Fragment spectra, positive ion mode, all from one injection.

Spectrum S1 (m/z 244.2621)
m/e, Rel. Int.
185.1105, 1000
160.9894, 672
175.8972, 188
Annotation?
Best ion formula, uncertain: C15H34NO+. Observed at 4.9 min.

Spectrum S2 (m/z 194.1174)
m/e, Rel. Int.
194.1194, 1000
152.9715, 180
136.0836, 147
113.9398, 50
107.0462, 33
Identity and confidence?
Best ion formula, uncertain: C11H16NO2+. Observed at 6.0 min.

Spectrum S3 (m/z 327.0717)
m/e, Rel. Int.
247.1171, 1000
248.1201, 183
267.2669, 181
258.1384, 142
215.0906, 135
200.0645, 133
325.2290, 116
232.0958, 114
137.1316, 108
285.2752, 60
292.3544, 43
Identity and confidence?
Neutral losses: SO3 to 247.1171. Candidate ion formulas, none certain: C9H22NaO7P2+ (score 0.31, explains 54%). Observed at 2.1 min.

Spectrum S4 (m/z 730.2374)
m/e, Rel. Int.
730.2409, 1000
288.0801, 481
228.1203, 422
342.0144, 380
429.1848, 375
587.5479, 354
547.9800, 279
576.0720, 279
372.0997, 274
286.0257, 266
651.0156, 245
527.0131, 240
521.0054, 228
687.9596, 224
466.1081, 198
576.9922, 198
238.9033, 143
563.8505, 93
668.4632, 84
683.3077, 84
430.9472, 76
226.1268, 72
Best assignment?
No confident match or formula. Observed at 8.7 min.

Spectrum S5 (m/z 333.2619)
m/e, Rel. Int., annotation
279.2306, 1000, C18H31O2+ (loss of 3 H2O)
297.2420, 453, C18H33O3+ (loss of 2 H2O)
280.2377, 235, 
187.0866, 207, 
244.1180, 192, 
113.0929, 190, 
331.2014, 186, 
139.1066, 175, 
171.1281, 169, 
285.1223, 154, 
185.1491, 150, 
262.2295, 139, 
217.1426, 107, C11H21O4+ (loss of C7H16O)
125.1146, 49, 
Which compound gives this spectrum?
Best ion formula, uncertain: C18H37O5+. Confidence 0.68. Observed at 4.8 min.
Possible structures for C18H36O5 [M+H]+ (probability): Isophloionolic acid, O=C(O)CCCCCCCC(O)C(O)CCCCCCCCO 0.08; 9,10,12-trihydroxyoctadecanoic acid, CCCCCCC(O)CC(O)C(O)CCCCCCCC(=O)O 0.06; other 0.86

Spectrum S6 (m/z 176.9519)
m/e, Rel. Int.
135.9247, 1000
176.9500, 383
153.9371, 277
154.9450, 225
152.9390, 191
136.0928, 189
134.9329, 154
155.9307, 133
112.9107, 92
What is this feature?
Reads as inorganic or metal-containing ion. A better scan would help confirm this. Confidence 0.60. Observed at 9.8 min.

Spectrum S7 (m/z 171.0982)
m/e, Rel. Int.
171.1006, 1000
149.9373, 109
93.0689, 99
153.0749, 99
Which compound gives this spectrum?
Ion formula C7H16NaO3+; adduct and structure open. This ion alone may not settle the call. Observed at 2.3 min.

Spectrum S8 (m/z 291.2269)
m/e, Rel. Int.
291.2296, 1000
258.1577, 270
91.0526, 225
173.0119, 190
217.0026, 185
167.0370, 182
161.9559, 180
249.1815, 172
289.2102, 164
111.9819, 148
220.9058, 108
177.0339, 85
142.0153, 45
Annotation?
Best ion formula, uncertain: C17H32NaO2+. This ion alone may not settle the call. Some main peaks are unassigned, so the spectrum may be mixed. Observed at 6.2 min.

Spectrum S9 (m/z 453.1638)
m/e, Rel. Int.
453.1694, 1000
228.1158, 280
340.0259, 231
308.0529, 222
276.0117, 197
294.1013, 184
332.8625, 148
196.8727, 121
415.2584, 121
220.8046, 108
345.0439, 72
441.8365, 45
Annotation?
Candidate ion formulas, none certain: C22H26N2NaO7+ (score 0.11, explains 55%). Observed at 5.2 min.

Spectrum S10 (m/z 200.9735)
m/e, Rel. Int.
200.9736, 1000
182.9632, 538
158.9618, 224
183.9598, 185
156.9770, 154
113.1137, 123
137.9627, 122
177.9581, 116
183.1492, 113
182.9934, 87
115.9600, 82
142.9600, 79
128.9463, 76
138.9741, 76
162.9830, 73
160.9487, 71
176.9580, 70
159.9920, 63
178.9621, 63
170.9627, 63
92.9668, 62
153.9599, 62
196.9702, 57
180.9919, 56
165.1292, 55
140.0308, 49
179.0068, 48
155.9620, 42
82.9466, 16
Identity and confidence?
Neutral losses: H2O to 182.9632, CH2O to 170.9627, C2H2O to 158.9618. Observed at 7.4 min.

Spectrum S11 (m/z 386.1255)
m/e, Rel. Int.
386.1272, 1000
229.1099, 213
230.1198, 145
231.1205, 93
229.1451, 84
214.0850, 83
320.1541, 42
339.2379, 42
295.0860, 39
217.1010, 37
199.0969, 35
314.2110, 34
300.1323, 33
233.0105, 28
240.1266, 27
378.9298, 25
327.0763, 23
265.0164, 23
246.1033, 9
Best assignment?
Best ion formula, uncertain: C18H20N5O3S+. A better scan would help confirm this. Observed at 4.8 min.

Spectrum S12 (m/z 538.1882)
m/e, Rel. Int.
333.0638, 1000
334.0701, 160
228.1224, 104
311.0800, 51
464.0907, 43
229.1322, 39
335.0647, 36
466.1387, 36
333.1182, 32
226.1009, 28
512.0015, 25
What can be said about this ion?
Candidate ion formulas, none certain: C25H32NO12+ (score 0.08, explains 95%). Observed at 3.5 min.

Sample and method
Instrument: maXis
Run type: blank
Dataset: skin swabs
